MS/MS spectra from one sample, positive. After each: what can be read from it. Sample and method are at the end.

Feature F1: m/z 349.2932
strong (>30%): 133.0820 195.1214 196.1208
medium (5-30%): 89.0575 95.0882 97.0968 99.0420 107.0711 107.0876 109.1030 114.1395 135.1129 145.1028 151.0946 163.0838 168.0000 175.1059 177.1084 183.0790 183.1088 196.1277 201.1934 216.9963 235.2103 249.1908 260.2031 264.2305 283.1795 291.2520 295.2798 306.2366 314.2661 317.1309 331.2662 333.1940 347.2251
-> Tentative composition C19H41O5+. This scan alone may not settle the call. Much of the strong signal is not assigned to this ion. It comes off at 395 s.

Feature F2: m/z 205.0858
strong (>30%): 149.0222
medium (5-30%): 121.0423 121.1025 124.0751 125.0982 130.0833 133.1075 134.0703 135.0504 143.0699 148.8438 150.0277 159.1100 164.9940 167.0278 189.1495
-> Tentative composition C12H13O3+. It comes off at 401 s.

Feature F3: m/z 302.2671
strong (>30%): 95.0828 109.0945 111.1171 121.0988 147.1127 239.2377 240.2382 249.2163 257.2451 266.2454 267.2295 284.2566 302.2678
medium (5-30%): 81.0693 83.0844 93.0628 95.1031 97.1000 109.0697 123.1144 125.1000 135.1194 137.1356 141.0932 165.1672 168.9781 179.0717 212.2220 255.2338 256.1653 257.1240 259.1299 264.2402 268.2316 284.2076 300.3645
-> Tentative composition C17H36NO3+. This scan alone may not settle the call. Much of the strong signal is not assigned to this ion. It comes off at 395 s.

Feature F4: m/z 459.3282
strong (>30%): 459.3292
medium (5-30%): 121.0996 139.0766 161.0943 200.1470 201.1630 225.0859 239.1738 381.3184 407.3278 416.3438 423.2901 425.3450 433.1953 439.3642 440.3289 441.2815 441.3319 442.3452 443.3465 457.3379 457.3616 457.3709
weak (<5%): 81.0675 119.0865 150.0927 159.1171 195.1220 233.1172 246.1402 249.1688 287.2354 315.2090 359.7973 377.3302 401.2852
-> Tentative composition C23H48NaO7+. This ion alone may not settle the call. It comes off at 394 s.

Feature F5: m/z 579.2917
strong (>30%): 301.1403 [C16H22NaO4+]
medium (5-30%): 93.0700 [C7H9+] 124.0840 127.1500 175.0511 189.1129 [C9H17O4+] 193.0963 227.0625 227.1304 272.1655 274.1600 302.1445 303.1418 369.2101 371.2429 372.2469 393.2230 394.2327 397.2173 [C19H34NaO7+] 399.3411 415.2263 [C26H32NaO3+] 437.2104 [C30H29O3+] 438.2166 439.1811 480.3156 522.4185 559.3705 576.3752 577.3859
weak (<5%): 125.0955 [C8H13O+] 166.1298 241.1757 310.1779 398.2236 431.6847 491.3364
-> Tentative composition C32H44NaO8+. This scan alone may not settle the call. It comes off at 401 s.

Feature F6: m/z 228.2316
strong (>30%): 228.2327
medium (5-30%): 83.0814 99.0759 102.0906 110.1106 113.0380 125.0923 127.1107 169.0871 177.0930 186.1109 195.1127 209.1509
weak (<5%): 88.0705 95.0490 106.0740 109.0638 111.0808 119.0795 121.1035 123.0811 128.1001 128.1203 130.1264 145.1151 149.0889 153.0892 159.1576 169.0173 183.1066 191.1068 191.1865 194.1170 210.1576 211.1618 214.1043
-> Tentative composition C14H30NO+. This scan alone may not settle the call. It comes off at 403 s.

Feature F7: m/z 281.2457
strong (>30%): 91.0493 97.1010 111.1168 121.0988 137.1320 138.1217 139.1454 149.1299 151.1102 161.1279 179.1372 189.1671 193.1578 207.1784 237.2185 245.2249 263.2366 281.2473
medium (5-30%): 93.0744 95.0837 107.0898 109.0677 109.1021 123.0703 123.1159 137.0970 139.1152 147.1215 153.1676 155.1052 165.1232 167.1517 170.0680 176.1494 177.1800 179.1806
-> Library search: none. Formula: undetermined. Mass differences fit 2 H2O to 245.2249. Fragments with one fitting formula: 137.1320 C10H17+, 111.1168 C8H15+, 97.1010 C7H13+. It comes off at 387 s.

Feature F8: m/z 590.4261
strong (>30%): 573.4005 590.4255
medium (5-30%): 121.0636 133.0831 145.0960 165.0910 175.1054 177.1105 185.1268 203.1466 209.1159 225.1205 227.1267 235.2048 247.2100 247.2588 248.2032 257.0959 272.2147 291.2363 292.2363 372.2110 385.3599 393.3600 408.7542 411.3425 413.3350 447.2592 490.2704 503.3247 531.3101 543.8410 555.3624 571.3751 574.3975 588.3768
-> Tentative composition C31H60NO9+. This scan alone may not settle the call. It comes off at 409 s.

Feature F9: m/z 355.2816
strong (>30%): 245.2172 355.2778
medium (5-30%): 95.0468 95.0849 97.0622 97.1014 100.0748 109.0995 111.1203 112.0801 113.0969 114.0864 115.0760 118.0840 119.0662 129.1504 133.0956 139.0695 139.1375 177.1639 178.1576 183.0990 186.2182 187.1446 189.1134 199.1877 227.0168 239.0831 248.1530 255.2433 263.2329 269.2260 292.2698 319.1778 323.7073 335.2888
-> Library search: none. Formula: undetermined. Fragments with one fitting formula: 115.0760 C6H11O2+, 113.0969 C7H13O+, 97.1014 C7H13+, 95.0849 C7H11+. It comes off at 434 s.

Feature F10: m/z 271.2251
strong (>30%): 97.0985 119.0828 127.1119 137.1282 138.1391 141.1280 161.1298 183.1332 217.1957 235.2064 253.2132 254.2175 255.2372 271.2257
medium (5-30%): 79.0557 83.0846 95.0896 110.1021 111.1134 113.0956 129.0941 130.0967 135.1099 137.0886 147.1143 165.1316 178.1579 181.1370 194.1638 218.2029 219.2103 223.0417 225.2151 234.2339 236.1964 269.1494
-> Tentative composition C16H31O3+. This scan alone may not settle the call. It comes off at 384 s.

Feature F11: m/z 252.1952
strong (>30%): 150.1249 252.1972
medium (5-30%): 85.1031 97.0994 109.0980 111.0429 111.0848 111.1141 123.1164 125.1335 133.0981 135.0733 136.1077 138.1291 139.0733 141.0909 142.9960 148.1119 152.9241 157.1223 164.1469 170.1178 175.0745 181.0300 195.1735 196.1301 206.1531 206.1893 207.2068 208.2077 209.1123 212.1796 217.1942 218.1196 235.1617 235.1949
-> Tentative composition C15H26NO2+. It comes off at 385 s.

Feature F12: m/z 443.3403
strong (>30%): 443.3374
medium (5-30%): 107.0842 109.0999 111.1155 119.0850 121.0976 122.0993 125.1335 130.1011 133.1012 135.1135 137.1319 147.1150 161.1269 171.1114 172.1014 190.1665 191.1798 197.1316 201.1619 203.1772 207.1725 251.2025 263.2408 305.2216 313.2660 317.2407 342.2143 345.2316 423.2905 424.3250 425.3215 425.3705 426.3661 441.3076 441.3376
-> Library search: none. Formula: undetermined. Fragments with one fitting formula: 137.1319 C10H17+, 133.1012 C10H13+, 125.1335 C9H17+, 119.0850 C9H11+. It comes off at 435 s.

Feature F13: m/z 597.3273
strong (>30%): 517.3712 [C26H54NaO8+ loss of SO3] 518.3715
medium (5-30%): 81.0676 91.0581 [C4H11S+] 93.0680 107.0445 123.1267 125.1002 126.0872 133.0871 153.1676 186.1290 195.1069 227.1396 237.1139 239.2375 [C16H31O+] 241.1418 [C11H22NaO4+] 254.2504 325.1365 333.7353 355.2154 [C16H35O6S+] 368.2563 371.2420 [C18H36NaO6+] 372.2441 378.2116 445.2424 497.3947 519.3685 559.2946 565.4282 577.1257 577.3958 579.3990 581.3810 594.3382 595.3427
-> [M+Na]+ of C26H54O11S; a weak lead is CCCCCCCCCCCCOCCOCCOCCOCCOCCOCCOCCOS(=O)(=O)O or something close to it. This scan alone may not settle the call. It comes off at 384 s.
Candidates for C26H54O11S [M+Na]+, with the chance of each: CCCCCCCCCCCCOCCOCCOCCOCCOCCOCCOCCOS(=O)(=O)O, p=61%; not listed, p=39%

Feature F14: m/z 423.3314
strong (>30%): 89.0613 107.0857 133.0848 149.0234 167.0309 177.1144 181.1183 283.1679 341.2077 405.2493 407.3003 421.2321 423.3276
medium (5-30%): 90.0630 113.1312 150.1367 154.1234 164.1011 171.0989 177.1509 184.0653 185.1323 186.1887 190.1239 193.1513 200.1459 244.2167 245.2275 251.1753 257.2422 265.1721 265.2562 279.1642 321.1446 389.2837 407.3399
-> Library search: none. Formula: undetermined. Fragments with one fitting formula: 154.1234 C9H16NO+, 107.0857 C8H11+. It comes off at 389 s.

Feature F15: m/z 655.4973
strong (>30%): 115.1106 173.1525 [C10H21O2+] 231.1942 [C13H27O3+]
medium (5-30%): 101.0949 116.1111 117.0889 133.0855 [C6H13O3+] 159.1379 [C9H19O2+] 167.0762 170.1171 171.0943 174.1538 175.1328 [C9H19O3+] 198.0697 227.1332 232.2038 233.1751 [C12H25O4+] 235.1523 245.1415 251.1832 289.2361 [C16H33O4+] 290.2394 309.2299 367.2562 407.2986 [C21H43O7+] 435.2970 453.3337 467.3342 469.3344 [C23H49O9+] 471.2941 483.3637 484.3656 623.4532 635.4417 637.4318 653.4215
-> Ion C34H71O11+, likely [M+H]+ of C34H70O11; structure open. This scan alone may not settle the call. It comes off at 434 s.
Candidates for C34H70O11 [M+H]+, with the chance of each: CCCCCCCCCCCCCCOCCOCCOCCOCCOCCOCCOCCOCCOCCOCCO, p=34%; not listed, p=66%

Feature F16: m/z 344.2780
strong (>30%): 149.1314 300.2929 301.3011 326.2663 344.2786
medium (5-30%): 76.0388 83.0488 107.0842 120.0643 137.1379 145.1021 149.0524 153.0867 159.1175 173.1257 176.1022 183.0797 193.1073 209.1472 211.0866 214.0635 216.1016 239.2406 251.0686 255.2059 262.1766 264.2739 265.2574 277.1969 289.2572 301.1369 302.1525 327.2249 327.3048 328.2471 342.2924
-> Tentative composition C19H38NO4+. This scan alone may not settle the call. Much of the strong signal is not assigned to this ion. It comes off at 402 s.

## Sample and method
Listed for the study as a whole: Homo sapiens, environmental samples
Mass spectrometer: maXis
Preparation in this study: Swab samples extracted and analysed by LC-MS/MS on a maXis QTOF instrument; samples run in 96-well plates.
Material: house floor surface
Data set: Amazon skin and environmental samples
MassIVE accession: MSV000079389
